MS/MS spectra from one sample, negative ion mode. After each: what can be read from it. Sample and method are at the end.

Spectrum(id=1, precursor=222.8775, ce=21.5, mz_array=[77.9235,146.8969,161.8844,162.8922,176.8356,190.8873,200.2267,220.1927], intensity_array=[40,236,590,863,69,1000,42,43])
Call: Reads as inorganic or metal-containing ion. tR 30.1 min.

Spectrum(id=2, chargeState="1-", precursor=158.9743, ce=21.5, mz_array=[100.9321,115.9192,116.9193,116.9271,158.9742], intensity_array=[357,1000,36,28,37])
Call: Reads as inorganic or metal-containing ion. tR 30.1 min.

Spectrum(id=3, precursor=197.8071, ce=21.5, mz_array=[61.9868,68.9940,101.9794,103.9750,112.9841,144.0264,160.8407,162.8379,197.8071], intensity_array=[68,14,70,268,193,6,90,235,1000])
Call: Reads as inorganic or metal-containing ion. tR 30.1 min.

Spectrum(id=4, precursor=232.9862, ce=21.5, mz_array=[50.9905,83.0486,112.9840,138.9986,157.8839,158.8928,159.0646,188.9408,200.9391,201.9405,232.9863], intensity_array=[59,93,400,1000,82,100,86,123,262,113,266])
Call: Reads as inorganic or metal-containing ion. The spectrum may be mixed. tR 30.2 min.

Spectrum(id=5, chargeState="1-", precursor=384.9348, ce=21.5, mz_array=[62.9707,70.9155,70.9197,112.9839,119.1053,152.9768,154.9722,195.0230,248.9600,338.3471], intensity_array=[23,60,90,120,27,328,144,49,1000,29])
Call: Reads as inorganic or metal-containing ion. tR 30.1 min.

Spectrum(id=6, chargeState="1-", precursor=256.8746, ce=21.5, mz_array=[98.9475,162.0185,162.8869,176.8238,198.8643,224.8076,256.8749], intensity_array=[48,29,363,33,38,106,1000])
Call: Reads as inorganic or metal-containing ion. tR 30.1 min.

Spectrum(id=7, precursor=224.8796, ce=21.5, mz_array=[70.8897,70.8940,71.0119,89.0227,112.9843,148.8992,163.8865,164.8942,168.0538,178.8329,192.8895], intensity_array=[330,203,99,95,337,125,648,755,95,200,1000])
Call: Reads as inorganic or metal-containing ion. tR 30.2 min.

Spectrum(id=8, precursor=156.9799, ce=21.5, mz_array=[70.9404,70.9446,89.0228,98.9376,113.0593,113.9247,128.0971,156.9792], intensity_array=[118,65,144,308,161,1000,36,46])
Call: Reads as inorganic or metal-containing ion. The spectrum may be mixed. tR 30.2 min.

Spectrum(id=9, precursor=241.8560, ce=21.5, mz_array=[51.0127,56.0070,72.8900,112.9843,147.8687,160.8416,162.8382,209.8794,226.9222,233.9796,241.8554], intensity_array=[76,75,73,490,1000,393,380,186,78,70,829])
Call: Reads as inorganic or metal-containing ion. tR 30.2 min.

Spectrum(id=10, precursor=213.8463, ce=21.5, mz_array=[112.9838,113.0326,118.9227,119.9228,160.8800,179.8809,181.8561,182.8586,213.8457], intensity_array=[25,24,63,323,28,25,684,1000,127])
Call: Reads as inorganic or metal-containing ion. The spectrum may be mixed. tR 30.2 min.

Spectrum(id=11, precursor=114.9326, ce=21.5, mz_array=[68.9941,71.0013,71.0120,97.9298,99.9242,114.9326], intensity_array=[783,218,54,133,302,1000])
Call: Reads as inorganic or metal-containing ion. This scan alone may not settle the call. The spectrum may be mixed. tR 30.1 min.

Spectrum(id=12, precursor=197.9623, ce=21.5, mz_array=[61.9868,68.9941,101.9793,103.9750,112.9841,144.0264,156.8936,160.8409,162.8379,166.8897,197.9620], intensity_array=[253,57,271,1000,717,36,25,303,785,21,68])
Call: Reads as inorganic or metal-containing ion. This scan alone may not settle the call. The spectrum may be mixed. tR 30.1 min.

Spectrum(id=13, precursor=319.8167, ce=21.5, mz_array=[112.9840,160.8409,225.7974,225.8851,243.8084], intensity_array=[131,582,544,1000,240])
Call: Reads as inorganic or metal-containing ion. tR 30.2 min.

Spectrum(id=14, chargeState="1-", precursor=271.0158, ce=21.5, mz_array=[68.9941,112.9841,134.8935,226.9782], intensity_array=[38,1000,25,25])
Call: Reads as inorganic or metal-containing ion. tR 30.1 min.

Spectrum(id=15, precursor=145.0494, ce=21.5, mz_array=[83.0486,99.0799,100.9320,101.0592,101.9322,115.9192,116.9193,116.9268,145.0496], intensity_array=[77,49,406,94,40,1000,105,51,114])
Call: Reads as inorganic or metal-containing ion. The spectrum may be mixed. tR 30.1 min.

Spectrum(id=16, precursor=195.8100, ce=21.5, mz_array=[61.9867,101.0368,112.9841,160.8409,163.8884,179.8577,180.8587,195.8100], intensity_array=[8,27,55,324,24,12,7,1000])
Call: Reads as inorganic or metal-containing ion. tR 30.2 min.

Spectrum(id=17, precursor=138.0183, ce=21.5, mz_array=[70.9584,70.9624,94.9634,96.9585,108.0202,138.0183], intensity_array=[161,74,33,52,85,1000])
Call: Reads as inorganic or metal-containing ion. This scan alone may not settle the call. tR 30.2 min.

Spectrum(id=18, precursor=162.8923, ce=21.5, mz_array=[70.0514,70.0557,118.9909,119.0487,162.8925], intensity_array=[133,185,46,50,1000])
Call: Reads as inorganic or metal-containing ion. This scan alone may not settle the call. tR 30.1 min.

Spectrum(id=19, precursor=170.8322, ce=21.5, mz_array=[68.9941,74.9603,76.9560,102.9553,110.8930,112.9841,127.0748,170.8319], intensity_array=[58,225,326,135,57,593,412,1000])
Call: Reads as inorganic or metal-containing ion. The spectrum may be mixed. tR 30.2 min.

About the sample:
Sample origin: Solanum lycopersicum
Mass spectrometer: Thermo Q Exactive Plus Orbitrap
Run details: extract: isopropanol/chloroform/methanol lipid extraction; treatment: control (no waterlogging); material: roots; strain: Moneymaker; method: C30 reversed phase, negative mode; chromatography: Reversed phase; Thermo Accucore C30 (150 x 2.1mm,2.6um)
Study: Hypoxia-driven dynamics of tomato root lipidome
